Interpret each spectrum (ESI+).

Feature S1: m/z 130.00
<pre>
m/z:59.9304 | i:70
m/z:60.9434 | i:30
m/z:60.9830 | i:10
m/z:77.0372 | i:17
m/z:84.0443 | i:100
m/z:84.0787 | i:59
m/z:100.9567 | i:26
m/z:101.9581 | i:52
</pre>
Reads as inorganic or metal-containing ion. Estimated probability 0.80. Eluted at 9.0 min.

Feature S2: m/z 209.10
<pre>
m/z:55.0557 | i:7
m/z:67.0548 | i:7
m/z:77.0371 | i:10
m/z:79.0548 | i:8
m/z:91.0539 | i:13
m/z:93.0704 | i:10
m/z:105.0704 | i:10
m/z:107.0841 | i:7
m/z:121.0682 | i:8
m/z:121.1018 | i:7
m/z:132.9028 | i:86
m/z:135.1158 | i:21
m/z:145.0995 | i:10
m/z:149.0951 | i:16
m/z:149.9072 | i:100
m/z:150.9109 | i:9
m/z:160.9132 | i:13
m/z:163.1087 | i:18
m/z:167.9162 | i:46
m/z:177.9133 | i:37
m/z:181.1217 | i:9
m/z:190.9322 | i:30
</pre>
Reads as inorganic or metal-containing ion. Estimated probability 0.80. Eluted at 9.0 min.

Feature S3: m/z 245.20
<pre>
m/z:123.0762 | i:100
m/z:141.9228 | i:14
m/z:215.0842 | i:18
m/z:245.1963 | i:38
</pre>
Reads as inorganic or metal-containing ion. This scan alone may not settle the call. Estimated probability 0.78. Eluted at 9.0 min.

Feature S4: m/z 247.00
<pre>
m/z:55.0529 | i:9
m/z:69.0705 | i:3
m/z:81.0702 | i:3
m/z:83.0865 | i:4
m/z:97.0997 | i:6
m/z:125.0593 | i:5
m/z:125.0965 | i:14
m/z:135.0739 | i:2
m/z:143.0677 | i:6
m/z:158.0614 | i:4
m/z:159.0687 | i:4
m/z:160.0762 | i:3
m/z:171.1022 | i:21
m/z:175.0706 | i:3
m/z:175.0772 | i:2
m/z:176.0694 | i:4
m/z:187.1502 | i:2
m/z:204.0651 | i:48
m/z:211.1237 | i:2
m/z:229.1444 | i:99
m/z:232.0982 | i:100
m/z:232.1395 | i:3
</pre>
Formula: undetermined. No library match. Eluted at 9.0 min.

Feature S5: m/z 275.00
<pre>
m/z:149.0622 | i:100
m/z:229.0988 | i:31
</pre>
Reads as inorganic or metal-containing ion. This scan alone may not settle the call. Estimated probability 0.78. The spectrum may be mixed. Eluted at 9.0 min.

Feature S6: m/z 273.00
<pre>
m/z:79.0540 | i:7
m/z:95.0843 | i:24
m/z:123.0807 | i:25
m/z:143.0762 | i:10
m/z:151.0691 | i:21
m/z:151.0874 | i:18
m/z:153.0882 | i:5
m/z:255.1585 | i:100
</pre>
Reads as inorganic or metal-containing ion. This scan alone may not settle the call. Estimated probability 0.78. Eluted at 9.0 min.

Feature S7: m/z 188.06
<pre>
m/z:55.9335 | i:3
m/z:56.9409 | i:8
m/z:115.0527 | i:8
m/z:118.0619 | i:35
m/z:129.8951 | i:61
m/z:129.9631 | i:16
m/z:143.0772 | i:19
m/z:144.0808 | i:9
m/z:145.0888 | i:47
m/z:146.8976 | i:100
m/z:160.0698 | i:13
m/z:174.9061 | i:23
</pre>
Reads as inorganic or metal-containing ion. This scan alone may not settle the call. Estimated probability 0.78. Eluted at 9.0 min.

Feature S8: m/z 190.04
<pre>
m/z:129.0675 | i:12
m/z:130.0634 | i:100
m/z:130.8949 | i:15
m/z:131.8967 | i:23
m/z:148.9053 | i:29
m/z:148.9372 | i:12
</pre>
Reads as inorganic or metal-containing ion. This scan alone may not settle the call. Estimated probability 0.78. Eluted at 9.0 min.

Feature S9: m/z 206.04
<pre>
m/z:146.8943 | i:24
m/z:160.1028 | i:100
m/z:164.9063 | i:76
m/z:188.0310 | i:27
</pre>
Reads as inorganic or metal-containing ion. This scan alone may not settle the call. Estimated probability 0.78. Eluted at 9.0 min.

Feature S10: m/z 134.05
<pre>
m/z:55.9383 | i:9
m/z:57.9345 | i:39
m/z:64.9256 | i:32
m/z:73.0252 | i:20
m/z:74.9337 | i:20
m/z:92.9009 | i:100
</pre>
Reads as inorganic or metal-containing ion. Estimated probability 0.80. Eluted at 9.0 min.

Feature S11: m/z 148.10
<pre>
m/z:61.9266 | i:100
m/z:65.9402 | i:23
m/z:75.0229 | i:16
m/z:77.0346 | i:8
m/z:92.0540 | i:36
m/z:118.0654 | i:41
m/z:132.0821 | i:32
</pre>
Reads as inorganic or metal-containing ion. This scan alone may not settle the call. Estimated probability 0.78. Eluted at 9.0 min.

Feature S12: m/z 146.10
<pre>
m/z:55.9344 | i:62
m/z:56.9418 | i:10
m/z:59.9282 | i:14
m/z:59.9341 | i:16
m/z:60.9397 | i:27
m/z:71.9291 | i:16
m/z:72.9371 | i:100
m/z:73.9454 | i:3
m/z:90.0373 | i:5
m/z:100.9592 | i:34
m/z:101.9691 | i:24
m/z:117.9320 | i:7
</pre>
Reads as inorganic or metal-containing ion. Estimated probability 0.80. Eluted at 9.0 min.

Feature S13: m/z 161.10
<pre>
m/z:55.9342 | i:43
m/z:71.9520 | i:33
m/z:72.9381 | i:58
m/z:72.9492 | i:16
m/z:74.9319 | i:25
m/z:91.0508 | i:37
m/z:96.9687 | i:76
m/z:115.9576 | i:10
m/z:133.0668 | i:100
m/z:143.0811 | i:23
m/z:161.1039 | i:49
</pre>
Reads as inorganic or metal-containing ion. This scan alone may not settle the call. Estimated probability 0.78. Eluted at 9.0 min.

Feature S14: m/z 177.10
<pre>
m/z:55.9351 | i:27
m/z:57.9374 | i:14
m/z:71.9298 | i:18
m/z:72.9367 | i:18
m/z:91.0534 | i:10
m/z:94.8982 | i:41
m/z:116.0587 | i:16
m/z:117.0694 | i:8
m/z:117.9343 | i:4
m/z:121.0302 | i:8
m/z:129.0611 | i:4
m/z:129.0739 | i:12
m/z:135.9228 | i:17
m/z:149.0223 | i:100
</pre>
Reads as inorganic or metal-containing ion. This scan alone may not settle the call. Estimated probability 0.78. Eluted at 9.0 min.

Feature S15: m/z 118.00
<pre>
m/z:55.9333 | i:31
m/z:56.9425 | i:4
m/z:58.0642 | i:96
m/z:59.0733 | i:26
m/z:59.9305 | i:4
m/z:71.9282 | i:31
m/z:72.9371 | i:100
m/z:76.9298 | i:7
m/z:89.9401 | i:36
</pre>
Reads as inorganic or metal-containing ion. Estimated probability 0.80. Eluted at 9.0 min.

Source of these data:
Sample origin: Mus musculus
Mass spectrometer: ABI Sciex 5600 TripleTOF
Treatment: none (chow diet)
Genotype: wild type
Material: serum
This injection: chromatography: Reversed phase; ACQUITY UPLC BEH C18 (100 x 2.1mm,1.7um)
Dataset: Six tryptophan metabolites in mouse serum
